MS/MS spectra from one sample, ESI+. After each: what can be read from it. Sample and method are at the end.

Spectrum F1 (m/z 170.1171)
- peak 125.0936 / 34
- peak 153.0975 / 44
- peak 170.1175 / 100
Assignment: Tentative composition C9H16NO2+. A better scan would help confirm this. Eluted at 2.5 min.

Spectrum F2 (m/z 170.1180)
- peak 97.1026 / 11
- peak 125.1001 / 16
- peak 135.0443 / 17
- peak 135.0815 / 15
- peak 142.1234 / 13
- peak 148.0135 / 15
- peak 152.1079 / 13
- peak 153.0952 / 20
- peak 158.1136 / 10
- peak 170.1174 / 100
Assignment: Tentative composition C9H16NO2+. Eluted at 2.5 min.

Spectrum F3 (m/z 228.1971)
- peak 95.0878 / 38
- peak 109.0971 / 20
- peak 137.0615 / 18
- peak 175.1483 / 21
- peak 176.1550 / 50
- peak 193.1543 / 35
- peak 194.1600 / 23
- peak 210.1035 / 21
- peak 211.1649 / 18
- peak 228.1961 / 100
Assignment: Tentative composition C13H26NO2+. A better scan would help confirm this. Some main peaks are unassigned, so the spectrum may be mixed. Eluted at 4.4 min.

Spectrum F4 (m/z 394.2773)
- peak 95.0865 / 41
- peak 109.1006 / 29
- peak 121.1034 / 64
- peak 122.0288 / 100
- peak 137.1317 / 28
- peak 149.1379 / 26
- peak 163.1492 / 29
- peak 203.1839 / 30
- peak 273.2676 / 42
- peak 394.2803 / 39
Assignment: Low-mass fragments fit 163.1492 C12H19+, 95.0865 C7H11+. Eluted at 6.0 min.

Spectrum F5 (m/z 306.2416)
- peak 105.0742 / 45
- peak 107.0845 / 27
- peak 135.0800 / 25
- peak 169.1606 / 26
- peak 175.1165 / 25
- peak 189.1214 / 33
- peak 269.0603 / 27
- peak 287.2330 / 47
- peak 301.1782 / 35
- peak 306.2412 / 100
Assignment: Tentative composition C19H32NO2+. Eluted at 6.6 min.

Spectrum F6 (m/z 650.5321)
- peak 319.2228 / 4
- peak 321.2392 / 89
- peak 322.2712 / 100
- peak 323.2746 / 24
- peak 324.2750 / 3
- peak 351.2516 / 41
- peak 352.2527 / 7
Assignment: Candidate ion formulas, none certain: C34H72N3O8+ 0.14. Eluted at 6.8 min.

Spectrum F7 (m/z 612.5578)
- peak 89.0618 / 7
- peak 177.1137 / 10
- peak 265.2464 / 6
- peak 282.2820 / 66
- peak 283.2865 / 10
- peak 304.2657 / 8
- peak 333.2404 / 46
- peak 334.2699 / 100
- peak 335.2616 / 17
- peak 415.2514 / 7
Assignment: Candidate ion formulas, none certain: C37H74NO5+ 0.45. Eluted at 7.3 min.

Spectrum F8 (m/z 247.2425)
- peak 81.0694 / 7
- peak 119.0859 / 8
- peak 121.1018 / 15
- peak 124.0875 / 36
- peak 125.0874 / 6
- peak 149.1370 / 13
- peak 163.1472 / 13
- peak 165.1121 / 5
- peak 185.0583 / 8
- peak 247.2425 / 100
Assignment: Low-mass fragments fit 121.1018 C9H13+, 119.0859 C9H11+. Eluted at 7.8 min.

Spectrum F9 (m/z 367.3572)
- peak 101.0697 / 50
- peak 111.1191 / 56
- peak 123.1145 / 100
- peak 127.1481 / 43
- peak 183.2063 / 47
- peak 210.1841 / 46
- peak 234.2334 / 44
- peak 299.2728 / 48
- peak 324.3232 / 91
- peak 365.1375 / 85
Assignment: Tentative composition C24H47O2+. Some main peaks are unassigned, so the spectrum may be mixed. Eluted at 8.1 min.

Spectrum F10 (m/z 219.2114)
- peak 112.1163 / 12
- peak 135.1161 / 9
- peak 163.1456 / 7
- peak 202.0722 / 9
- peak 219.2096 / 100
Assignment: Tentative composition C16H27+. Possibly formed in the source. Eluted at 8.2 min.

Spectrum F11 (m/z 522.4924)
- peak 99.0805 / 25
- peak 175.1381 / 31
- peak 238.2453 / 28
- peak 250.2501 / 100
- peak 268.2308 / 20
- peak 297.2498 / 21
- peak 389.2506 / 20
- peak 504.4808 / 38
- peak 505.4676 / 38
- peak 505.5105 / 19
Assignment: Mass differences fit NH3 to 505.4676, H2O to 504.4808. Eluted at 9.3 min.

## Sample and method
Organism or sample type: Homo sapiens
MS platform: maXis
Preparation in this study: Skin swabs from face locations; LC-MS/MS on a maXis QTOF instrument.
Sample: material: facial skin swab; time: day 14, 4 hours after use; treatment: Colgate facial cleanser
Project: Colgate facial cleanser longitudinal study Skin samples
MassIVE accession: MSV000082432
